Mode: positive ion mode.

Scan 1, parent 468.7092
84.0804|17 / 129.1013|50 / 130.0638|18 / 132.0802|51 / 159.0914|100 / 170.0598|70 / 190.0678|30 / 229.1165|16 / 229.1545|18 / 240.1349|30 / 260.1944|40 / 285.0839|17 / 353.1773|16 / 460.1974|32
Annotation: Low-mass fragments fit 159.0914 C10H11N2+, 132.0802 C9H10N+, 84.0804 C5H10N+. Often a marker: 159.0914 (tryptophan immonium), 84.0804 (lysine or pipecolate immonium); isomers are possible. RT = 209 s

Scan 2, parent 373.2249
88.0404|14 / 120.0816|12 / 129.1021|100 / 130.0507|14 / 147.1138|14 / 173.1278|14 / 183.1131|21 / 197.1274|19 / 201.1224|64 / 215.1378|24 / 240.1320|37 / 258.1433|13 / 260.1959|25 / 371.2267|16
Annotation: Low-mass fragments fit 129.1021 C6H13N2O+. RT = 38 s

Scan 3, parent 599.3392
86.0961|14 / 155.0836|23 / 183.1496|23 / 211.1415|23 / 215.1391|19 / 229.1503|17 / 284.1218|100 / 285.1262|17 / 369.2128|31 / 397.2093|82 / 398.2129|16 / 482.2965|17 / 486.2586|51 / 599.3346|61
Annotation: Low-mass fragments fit 86.0961 C5H12N+. RT = 197 s

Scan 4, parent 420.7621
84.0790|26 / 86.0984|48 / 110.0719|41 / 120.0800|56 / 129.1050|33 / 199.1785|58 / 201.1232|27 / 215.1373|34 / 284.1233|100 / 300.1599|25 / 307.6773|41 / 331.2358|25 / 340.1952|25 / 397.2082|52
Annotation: Low-mass fragments fit 120.0800 C8H10N+. Often a marker: 120.0800 (phenylalanine immonium); isomers are possible. RT = 191 s

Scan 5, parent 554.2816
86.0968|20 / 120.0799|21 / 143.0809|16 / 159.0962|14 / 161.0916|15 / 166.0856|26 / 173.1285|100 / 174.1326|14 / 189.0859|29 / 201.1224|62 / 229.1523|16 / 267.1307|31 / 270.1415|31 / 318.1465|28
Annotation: C25H40N5O9+; most likely C25H39N5O9 as [M+H]+. No structure assigned. (p = 0.84). RT = 203 s.
Fragment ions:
86.0968 = C5H12N+
120.0799 = C8H10N+
143.0809 = C6H11N2O2+
161.0916 = C6H13N2O3+
166.0856 = C9H12NO2+
173.1285 = C8H17N2O2+
189.0859 = C7H13N2O4+
201.1224 = C9H17N2O3+
318.1465 = C18H22O5+•
Structure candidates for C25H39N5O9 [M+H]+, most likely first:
CC(C)CC(NC(=O)C(N)CO)C(=O)NC(CO)C(=O)NC(C(=O)NC(Cc1ccccc1)C(=O)O)C(C)O (in silico), p=7%
CCC(C)C(NC(=O)C(N)CO)C(=O)NC(CO)C(=O)NC(C(=O)NC(Cc1ccccc1)C(=O)O)C(C)O (in silico), p=4%
something else, p=89%

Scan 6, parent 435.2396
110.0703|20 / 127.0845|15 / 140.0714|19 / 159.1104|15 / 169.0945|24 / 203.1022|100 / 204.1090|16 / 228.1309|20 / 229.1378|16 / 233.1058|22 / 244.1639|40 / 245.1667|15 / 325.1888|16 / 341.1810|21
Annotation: No annotation. RT = 167 s

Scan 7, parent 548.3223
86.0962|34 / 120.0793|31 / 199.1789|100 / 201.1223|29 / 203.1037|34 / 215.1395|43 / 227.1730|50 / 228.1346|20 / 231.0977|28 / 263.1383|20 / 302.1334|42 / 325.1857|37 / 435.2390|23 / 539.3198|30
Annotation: Best ion formula, uncertain: C27H50NO8S+. This spectrum alone may not be enough to confirm it. Much of the strong signal is not assigned to this ion. RT = 195 s

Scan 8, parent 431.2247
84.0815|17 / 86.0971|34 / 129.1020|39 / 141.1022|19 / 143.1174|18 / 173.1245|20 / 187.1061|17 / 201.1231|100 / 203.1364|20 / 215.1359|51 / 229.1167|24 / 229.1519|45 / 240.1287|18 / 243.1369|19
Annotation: Low-mass fragments fit 143.1174 C7H15N2O+, 141.1022 C7H13N2O+, 129.1020 C6H13N2O+. RT = 184 s

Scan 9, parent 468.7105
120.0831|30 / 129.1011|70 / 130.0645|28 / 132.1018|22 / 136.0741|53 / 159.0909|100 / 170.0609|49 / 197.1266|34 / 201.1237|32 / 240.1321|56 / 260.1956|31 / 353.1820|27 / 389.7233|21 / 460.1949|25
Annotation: Low-mass fragments fit 159.0909 C10H11N2+, 132.1018 C6H14NO2+, 130.0645 C9H8N+. Often a marker: 159.0909 (tryptophan immonium), 130.0645 (indole methylene); isomers are possible. RT = 205 s

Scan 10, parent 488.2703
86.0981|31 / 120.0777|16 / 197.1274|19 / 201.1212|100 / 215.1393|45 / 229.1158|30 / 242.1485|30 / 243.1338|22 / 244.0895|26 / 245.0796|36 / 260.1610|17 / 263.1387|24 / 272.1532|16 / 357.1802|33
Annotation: C21H38N5O8+; most likely C21H37N5O8 as [M+H]+. No structure assigned. (p = 0.86). RT = 202 s.
Fragment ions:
197.1274 = C10H17N2O2+
215.1393 = C10H19N2O3+
229.1158 = C8H15N5O3+•
242.1485 = C11H20N3O3+
243.1338 = C11H19N2O4+
245.0796 = C14H13O4+
263.1387 = C14H19N2O3+
357.1802 = C20H25N2O4+

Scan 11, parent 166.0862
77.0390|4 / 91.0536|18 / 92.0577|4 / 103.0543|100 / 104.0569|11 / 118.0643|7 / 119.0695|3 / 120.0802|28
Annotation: [M+H]+ of C9H11NO2; best candidate, uncertain: Phenylalanine, NC(Cc1ccccc1)C(=O)O. (p = 0.68). RT = 26 s.
Fragment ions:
77.0390 = C6H5+ loss of C3H7NO2
91.0536 = C7H7+ loss of C2H5NO2
103.0543 = C8H7+ loss of CH5NO2
118.0643 = C8H8N+ loss of CH4O2
120.0802 = C8H10N+ loss of CH2O2
Structure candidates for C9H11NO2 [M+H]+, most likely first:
Phenylalanine, NC(Cc1ccccc1)C(=O)O, p=68%
something else, p=32%

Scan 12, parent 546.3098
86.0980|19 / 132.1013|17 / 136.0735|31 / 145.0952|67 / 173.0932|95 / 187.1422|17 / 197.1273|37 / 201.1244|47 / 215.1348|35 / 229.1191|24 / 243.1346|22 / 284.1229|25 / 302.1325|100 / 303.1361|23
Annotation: Best ion formula, uncertain: C24H44N5O9+. (p = 0.65). RT = 204 s.
Fragment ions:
132.1013 = C6H14NO2+
197.1273 = C10H17N2O2+
284.1229 = C12H18N3O5+

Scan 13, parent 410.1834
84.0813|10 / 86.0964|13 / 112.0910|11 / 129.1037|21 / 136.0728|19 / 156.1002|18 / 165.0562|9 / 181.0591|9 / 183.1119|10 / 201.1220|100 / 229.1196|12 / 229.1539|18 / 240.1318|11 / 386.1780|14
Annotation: Low-mass fragments fit 86.0964 C5H12N+. RT = 181 s

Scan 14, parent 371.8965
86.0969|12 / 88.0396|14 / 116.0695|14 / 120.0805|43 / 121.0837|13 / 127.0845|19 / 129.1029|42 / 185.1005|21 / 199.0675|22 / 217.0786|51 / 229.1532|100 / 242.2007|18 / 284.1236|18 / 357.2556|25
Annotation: Low-mass fragments fit 120.0805 C8H10N+, 88.0396 C3H6NO2+, 86.0969 C5H12N+. Often a marker: 120.0805 (phenylalanine immonium); isomers are possible. RT = 204 s

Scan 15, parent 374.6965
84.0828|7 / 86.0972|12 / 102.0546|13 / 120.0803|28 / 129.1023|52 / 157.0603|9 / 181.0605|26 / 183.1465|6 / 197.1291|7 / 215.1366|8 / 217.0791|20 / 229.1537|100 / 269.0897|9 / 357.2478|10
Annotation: Low-mass fragments fit 157.0603 C6H9N2O3+, 129.1023 C6H13N2O+, 120.0803 C8H10N+, 102.0546 C4H8NO2+. Often a marker: 120.0803 (phenylalanine immonium); isomers are possible. RT = 203 s

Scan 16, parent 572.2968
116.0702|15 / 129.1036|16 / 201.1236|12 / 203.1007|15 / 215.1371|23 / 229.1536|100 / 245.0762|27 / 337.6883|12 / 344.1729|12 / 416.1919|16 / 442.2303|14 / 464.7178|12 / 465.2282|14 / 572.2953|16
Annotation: Low-mass fragments fit 116.0702 C5H10NO2+. RT = 175 s

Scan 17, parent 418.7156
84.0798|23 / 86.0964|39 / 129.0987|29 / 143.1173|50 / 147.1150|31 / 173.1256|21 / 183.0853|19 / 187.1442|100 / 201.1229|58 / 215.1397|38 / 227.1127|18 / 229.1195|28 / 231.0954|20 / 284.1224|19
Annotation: Low-mass fragments fit 143.1173 C7H15N2O+, 86.0964 C5H12N+. Often a marker: 86.0964 (leucine or isoleucine immonium); isomers are possible. RT = 186 s

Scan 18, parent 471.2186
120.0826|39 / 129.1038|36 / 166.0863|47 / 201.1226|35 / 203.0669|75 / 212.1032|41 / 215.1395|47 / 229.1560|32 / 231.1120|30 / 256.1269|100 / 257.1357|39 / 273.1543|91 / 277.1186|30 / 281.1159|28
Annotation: Low-mass fragments fit 166.0863 C9H12NO2+. RT = 177 s

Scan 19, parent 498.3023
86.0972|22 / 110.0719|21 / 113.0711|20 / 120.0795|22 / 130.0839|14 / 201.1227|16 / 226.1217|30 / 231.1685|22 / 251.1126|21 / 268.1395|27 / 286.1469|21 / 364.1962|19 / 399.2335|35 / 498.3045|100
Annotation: C22H40N7O6+; most likely C22H39N7O6 as [M+H]+. No structure assigned. This scan alone may not settle the call. (p = 0.90). RT = 187 s.
Fragment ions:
86.0972 = C5H12N+
110.0719 = C5H8N3+
113.0711 = C5H9N2O+
201.1227 = C9H17N2O3+
226.1217 = C15H16NO+
251.1126 = C11H15N4O3+
268.1395 = C11H18N5O3+
364.1962 = C17H26N5O4+
399.2335 = C17H31N6O5+ loss of C5H9NO
498.3045 = precursor
Structure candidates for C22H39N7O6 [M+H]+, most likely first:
CC(C)CC(NC(=O)C(CCCNC(=N)N)NC(=O)C1CCC(=O)N1)C(=O)NC(C(=O)O)C(C)C (in silico), p=11%
CCC(C)C(NC(=O)C(CCCNC(=N)N)NC(=O)C1CCC(=O)N1)C(=O)NC(C(=O)O)C(C)C (in silico), p=4%
something else, p=85%

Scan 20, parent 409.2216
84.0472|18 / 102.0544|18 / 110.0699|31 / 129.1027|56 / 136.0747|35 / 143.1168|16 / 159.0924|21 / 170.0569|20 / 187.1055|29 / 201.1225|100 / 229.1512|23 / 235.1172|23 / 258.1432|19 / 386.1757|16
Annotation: Low-mass fragments fit 102.0544 C4H8NO2+. RT = 177 s

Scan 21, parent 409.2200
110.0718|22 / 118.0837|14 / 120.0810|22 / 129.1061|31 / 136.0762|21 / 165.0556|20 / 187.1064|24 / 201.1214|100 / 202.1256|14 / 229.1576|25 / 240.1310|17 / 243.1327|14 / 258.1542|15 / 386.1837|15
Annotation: Mass differences fit C6H12O6 to 229.1576. Low-mass fragments fit 120.0810 C8H10N+. Often a marker: 120.0810 (phenylalanine immonium); isomers are possible. RT = 174 s

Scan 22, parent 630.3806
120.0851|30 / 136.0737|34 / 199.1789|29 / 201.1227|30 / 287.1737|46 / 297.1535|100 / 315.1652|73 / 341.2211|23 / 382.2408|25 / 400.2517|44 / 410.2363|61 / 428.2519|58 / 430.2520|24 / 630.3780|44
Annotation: Best ion formula, uncertain: C28H52N7O9+. (p = 0.53). RT = 208 s.
Fragment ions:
201.1227 = C9H17N2O3+
297.1535 = C12H25O8+
341.2211 = C21H29N2O2+
382.2408 = C13H32N7O6+
428.2519 = C21H36N2O7+•
430.2520 = C18H34N6O6+•
630.3780 = precursor

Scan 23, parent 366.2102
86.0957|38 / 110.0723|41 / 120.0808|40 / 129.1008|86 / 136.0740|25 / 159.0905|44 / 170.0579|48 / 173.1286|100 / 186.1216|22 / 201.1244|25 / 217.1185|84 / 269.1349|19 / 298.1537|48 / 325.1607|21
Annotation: Low-mass fragments fit 173.1286 C8H17N2O2+, 120.0808 C8H10N+, 86.0957 C5H12N+. Often a marker: 120.0808 (phenylalanine immonium), 86.0957 (leucine or isoleucine immonium); isomers are possible. RT = 196 s

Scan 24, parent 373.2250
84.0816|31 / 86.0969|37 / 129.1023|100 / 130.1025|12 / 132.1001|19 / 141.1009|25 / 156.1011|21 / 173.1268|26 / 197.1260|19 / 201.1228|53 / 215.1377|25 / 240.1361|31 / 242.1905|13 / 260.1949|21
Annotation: Low-mass fragments fit 129.1023 C6H13N2O+, 86.0969 C5H12N+. Often a marker: 86.0969 (leucine or isoleucine immonium); isomers are possible. RT = 175 s

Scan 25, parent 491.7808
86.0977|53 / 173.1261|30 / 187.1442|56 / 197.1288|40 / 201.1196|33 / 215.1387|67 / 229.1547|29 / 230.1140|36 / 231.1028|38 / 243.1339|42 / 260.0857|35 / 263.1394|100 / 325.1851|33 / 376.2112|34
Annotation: Unknown. RT = 181 s

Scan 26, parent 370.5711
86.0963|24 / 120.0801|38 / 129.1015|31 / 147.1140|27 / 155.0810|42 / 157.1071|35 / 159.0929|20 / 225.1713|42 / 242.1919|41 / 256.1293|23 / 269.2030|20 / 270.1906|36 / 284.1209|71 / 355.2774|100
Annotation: Low-mass fragments fit 155.0810 C7H11N2O2+, 120.0801 C8H10N+, 86.0963 C5H12N+. Often a marker: 120.0801 (phenylalanine immonium), 86.0963 (leucine or isoleucine immonium); isomers are possible. RT = 209 s

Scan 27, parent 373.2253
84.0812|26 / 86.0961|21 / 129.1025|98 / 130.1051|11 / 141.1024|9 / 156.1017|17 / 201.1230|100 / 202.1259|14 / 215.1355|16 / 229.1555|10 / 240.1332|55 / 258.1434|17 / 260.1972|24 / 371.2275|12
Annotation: Low-mass fragments fit 156.1017 C8H14NO2+, 141.1024 C7H13N2O+, 129.1025 C6H13N2O+, 86.0961 C5H12N+, 84.0812 C5H10N+. Often a marker: 86.0961 (leucine or isoleucine immonium), 84.0812 (lysine or pipecolate immonium); isomers are possible. Formula candidates: C17H33N4O3S+ (score 0.08, explains 67%). RT = 174 s

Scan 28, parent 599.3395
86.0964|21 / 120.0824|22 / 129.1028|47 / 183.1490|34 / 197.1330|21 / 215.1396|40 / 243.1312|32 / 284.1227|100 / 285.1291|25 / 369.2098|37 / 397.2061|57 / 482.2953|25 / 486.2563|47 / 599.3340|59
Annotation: Low-mass fragments fit 86.0964 C5H12N+. Often a marker: 86.0964 (leucine or isoleucine immonium); isomers are possible. RT = 196 s

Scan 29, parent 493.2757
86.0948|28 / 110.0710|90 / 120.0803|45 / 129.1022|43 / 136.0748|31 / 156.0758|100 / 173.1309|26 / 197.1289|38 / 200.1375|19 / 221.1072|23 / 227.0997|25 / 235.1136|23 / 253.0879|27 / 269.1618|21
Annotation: Best ion formula, uncertain: C23H37N6O6+. This ion alone may not settle the call. (p = 0.56). RT = 196 s.
Fragment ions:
110.0710 = C5H8N3+
120.0803 = C8H10N+
129.1022 = C6H13N2O+
136.0748 = C8H10NO+
156.0758 = C6H10N3O2+
197.1289 = C10H17N2O2+
221.1072 = C15H13N2+
235.1136 = C6H15N6O4+
269.1618 = C14H23NO4+•

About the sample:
Organism or sample type: Homo sapiens
Acquired on: maXis
Run details: method: Bruker maXis Impact II, C18 reversed-phase LC-MS/MS; extract: ethyl acetate and methanol; material: sputum; clinical group: cystic fibrosis
Dataset: Longitudinal CF Sputum Samples
